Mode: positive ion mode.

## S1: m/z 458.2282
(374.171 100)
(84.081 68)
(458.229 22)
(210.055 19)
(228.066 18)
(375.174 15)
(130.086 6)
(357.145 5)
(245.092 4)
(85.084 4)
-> Ion formula probably C24H32N3O6+. This ion alone may not settle the call. Confidence 0.67. RT 370 s.

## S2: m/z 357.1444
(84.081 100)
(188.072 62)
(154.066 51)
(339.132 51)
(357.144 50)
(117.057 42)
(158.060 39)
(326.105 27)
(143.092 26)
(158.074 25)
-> Precursor loses C8H13NO5 to 154.066. Ion formula probably C19H21N2O5+. This ion alone may not settle the call. Confidence 0.64. RT 373 s.

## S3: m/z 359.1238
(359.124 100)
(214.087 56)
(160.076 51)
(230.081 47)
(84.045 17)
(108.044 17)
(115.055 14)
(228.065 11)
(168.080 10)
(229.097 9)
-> Precursor loses C5H7NO3 to 230.081. Ion formula probably C18H19N2O6+. Confidence 0.59. RT 355 s.

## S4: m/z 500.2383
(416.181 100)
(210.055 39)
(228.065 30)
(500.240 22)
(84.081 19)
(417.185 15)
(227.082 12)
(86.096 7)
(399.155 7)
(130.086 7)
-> Small ions: 130.086 C6H12NO2+, 86.096 C5H12N+, 84.081 C5H10N+. Possible markers: 84.081 (lysine or pipecolate immonium). Tentative formulas, best first: C26H34N3O7+ (score 0.42, explains 93%). RT 386 s.

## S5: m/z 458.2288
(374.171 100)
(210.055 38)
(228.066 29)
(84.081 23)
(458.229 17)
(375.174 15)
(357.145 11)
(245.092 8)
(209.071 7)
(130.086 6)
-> Small ions: 130.086 C6H12NO2+, 84.081 C5H10N+. Possible markers: 84.081 (lysine or pipecolate immonium). Tentative formulas, best first: C24H32N3O6+ (score 0.14, explains 91%). RT 344 s.

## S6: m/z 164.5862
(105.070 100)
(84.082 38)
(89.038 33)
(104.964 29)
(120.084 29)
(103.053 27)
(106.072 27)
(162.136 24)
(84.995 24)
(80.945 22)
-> Unknown. RT 376 s.

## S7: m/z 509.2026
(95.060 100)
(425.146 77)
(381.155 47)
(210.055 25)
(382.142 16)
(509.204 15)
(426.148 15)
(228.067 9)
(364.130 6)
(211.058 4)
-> Peaks explained: 425.146 C21H21N4O6+, 381.155 C20H21N4O4+, 210.055 C13H8NO2+, 95.060 C5H7N2+. Ion formula probably C26H29N4O7+. Confidence 0.63. RT 379 s.

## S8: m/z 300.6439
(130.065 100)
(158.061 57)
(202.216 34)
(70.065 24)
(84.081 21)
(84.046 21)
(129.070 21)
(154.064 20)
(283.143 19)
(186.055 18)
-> Small ions: 84.081 C5H10N+, 70.065 C4H8N+. Possible markers: 84.081 (lysine or pipecolate immonium), 70.065 (proline immonium). RT 384 s.

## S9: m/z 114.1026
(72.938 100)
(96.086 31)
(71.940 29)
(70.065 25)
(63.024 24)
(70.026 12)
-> Small ions: 70.065 C4H8N+. Possible markers: 70.065 (proline immonium). RT 351 s.

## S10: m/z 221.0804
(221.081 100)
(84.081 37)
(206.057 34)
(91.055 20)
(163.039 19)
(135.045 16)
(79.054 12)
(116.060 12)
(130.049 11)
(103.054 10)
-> Small ions: 91.055 C7H7+, 84.081 C5H10N+, 79.054 C6H7+. Possible markers: 91.055 (benzyl or tropylium), 84.081 (lysine or pipecolate immonium). RT 374 s.

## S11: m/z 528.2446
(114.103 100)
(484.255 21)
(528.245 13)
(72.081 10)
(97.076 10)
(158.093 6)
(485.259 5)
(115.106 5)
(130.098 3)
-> Precursor loses CO2 to 484.255. Main product ions: 484.255 C25H34N5O5+, 114.103 C5H12N3+. Ion formula probably C26H34N5O7+. Confidence 0.51. RT 393 s.

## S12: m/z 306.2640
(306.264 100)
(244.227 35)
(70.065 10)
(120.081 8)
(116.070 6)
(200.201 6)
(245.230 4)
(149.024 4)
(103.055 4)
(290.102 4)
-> Ion formula probably C16H36NO4+. Confidence 0.57. RT 356 s.
Ranked candidates for C16H35NO4 [M+H]+: OCCCCCCCCCCN(CCO)CCOCCO (in silico) 0.08; 2-[2-[2-(2-hydroxyethoxy)ethyl-octylamino]ethoxy]ethanol, CCCCCCCCN(CCOCCO)CCOCCO 0.06; not listed 0.86

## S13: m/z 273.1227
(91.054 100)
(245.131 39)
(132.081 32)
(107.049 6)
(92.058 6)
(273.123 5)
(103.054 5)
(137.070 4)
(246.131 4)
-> Ion C15H17N2O3+, likely [M+H]+ of C15H16N2O3; structure open. Confidence 0.87. RT 367 s.

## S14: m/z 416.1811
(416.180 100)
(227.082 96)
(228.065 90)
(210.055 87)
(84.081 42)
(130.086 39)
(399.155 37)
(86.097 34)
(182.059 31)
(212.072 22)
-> Precursor loses NH3 to 399.155. Ion C21H26N3O6+, likely [M+H]+ of C21H25N3O6; structure open. Confidence 0.72. RT 390 s.

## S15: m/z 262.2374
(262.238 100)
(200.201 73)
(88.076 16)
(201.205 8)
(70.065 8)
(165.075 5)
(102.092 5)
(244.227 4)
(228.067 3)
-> Fragments: 244.227 C14H30NO2+, 200.201 C12H26NO+, 102.092 C5H12NO+, 88.076 C4H10NO+, 70.065 C4H8N+. Tentatively 2-[2-(2-hydroxyethoxy)ethyl-octylamino]ethanol, CCCCCCCCN(CCO)CCOCCO (C14H31NO3, [M+H]+). Likely class: Organonitrogen compounds. Confidence 0.68. RT 350 s.
Ranked candidates for C14H31NO3 [M+H]+: 2-[2-(2-hydroxyethoxy)ethyl-octylamino]ethanol, CCCCCCCCN(CCO)CCOCCO 0.68; not listed 0.32

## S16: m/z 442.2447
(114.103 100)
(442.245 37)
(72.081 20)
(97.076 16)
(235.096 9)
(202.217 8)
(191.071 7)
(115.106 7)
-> Ion formula probably C23H32N5O4+. Confidence 0.61. RT 349 s.

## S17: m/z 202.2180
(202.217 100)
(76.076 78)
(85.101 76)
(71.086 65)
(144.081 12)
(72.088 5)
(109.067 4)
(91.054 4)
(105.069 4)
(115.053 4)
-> Ion C12H28NO+, likely [M+H]+ of C12H27NO; structure open. Confidence 0.86. RT 363 s.

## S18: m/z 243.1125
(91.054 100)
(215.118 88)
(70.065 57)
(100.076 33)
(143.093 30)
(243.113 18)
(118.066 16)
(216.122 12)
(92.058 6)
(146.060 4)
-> Precursor loses CO to 215.118. Assigned ions: 215.118 C13H15N2O+, 118.066 C8H8N+, 100.076 C5H10NO+, 91.054 C7H7+, 70.065 C4H8N+. Tentatively O=C1NC(=Cc2ccccc2)C(=O)N2CCCC12 (C14H14N2O2, [M+H]+). Likely class: Carboxylic acids and derivatives. Confidence 0.63. RT 365 s.
Ranked candidates for C14H14N2O2 [M+H]+: O=C1NC(=Cc2ccccc2)C(=O)N2CCCC12 0.63; not listed 0.37

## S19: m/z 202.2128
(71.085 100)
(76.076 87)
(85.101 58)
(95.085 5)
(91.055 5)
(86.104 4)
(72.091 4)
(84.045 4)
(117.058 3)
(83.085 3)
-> No annotation. RT 356 s.

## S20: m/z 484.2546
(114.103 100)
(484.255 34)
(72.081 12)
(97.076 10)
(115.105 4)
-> Small ions: 114.103 C5H12N3+, 97.076 C5H9N2+, 72.081 C4H10N+. Tentative formulas, best first: C25H34N5O5+ (score 0.17, explains 91%). RT 392 s.

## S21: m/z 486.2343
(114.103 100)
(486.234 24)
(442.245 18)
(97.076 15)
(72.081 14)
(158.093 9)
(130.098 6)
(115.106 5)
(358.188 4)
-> Precursor loses CO2 to 442.245. Small ions: 114.103 C5H12N3+, 97.076 C5H9N2+, 72.081 C4H10N+. Tentative formulas, best first: C24H32N5O6+ (score 0.13, explains 91%). RT 350 s.

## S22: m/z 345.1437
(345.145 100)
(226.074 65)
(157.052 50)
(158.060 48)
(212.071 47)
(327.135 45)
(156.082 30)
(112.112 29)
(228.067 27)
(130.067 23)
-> Precursor loses H2O to 327.135. Ion C18H21N2O5+, likely [M+H]+ of C18H20N2O5; structure open. Confidence 0.81. RT 382 s.
Ranked candidates for C18H20N2O5 [M+H]+: CCCCOc1ccc2[nH]c3c(c2c1)CC(N)CC31OC(=O)C(=O)O1 0.19; COc1ccc2[nH]c3c(c2c1)CCNC3C1=C(O)OC(C)(C)OC1=O 0.07; not listed 0.74

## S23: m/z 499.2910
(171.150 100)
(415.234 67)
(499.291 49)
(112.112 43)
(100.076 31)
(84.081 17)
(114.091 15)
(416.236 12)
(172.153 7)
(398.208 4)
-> Ion formula probably C27H39N4O5+. Confidence 0.59. RT 348 s.

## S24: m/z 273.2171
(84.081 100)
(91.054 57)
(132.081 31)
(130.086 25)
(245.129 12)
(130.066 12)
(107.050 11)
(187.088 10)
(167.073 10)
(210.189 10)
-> Likely Lys-C8:0, CCCCCCCC(=O)NC(CCCCN)C(=O)O or a close isomer (C14H28N2O3, [M+H]+). Likely class: Carboxylic acids and derivatives. Confidence 0.75. RT 373 s.
Ranked candidates for C14H28N2O3 [M+H]+: Lys-C8:0, CCCCCCCC(=O)NC(CCCCN)C(=O)O 0.32; N(6)-(Octanoyl)lysine, CCCCCCCC(=O)NCCCCC(N)C(=O)O 0.11; CC(C)CCCCC(=O)NC(CCCCN)C(=O)O (in silico) 0.03; not listed 0.54

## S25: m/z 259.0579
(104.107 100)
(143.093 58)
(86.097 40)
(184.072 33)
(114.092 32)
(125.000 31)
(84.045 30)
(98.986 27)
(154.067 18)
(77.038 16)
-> Small ions: 143.093 C5H11N4O+, 114.092 C6H12NO+, 104.107 C5H14NO+. Possible markers: 104.107 (choline). RT 381 s.

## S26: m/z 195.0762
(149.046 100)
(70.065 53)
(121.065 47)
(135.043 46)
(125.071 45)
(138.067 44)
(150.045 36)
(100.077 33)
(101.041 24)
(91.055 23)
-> Main product ions: 125.071 C6H9N2O+, 121.065 C8H9O+, 91.055 C7H7+, 70.065 C4H8N+. Ion formula probably C9H11N2O3+. Much of the strong signal is not assigned to this ion. RT 342 s.

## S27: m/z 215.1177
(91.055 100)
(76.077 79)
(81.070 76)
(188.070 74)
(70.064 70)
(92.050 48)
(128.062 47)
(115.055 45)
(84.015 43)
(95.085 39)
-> Ion formula probably C13H15N2O+. RT 364 s.

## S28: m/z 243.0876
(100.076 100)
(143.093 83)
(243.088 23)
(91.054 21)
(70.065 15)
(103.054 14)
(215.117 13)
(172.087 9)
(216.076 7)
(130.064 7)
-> Composition C12H11N4O2+; not identified further. RT 360 s.

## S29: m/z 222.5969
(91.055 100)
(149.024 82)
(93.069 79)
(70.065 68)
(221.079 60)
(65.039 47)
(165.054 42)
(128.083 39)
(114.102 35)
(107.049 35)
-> Unknown. RT 394 s.

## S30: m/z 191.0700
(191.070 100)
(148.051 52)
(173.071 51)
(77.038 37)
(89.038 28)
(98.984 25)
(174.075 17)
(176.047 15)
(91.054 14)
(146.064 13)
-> Peaks explained: 91.054 C7H7+, 89.038 C7H5+, 77.038 C6H5+. Composition C11H11O3+; not identified further. RT 382 s.

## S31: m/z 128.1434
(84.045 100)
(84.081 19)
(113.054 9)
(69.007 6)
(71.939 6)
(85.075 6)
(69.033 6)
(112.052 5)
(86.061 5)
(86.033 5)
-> Ion formula probably C8H18N+. Much of the strong signal is not assigned to this ion. RT 353 s.

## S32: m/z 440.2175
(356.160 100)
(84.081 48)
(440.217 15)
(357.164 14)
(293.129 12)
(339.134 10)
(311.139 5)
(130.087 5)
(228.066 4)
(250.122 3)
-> Ion formula probably C24H30N3O5+. Confidence 0.70. RT 372 s.

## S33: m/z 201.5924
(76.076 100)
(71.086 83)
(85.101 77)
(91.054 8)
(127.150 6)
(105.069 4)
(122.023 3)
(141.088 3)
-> Not annotated. RT 351 s.

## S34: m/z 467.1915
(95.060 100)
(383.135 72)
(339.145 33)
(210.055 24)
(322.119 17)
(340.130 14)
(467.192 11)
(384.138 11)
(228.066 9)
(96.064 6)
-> Ion formula probably C24H27N4O6+. Confidence 0.81. RT 335 s.

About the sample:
Source: Talaromyces amestolkiae
Mass spectrometer: impact II
Preparation in this study: Fungal extracts analyzed on a Bruker Impact II QTOF mass spectrometer.
Study design: A set of extracts from Amazonian fungal strains (endophytes, soil and sediment fungi) analyzed by LC-MS on an Impact II instrument. Runs are different species, with no treatment groups.
This injection: material: fungal extract
Project: Set of Amazonian fungal strains part 3
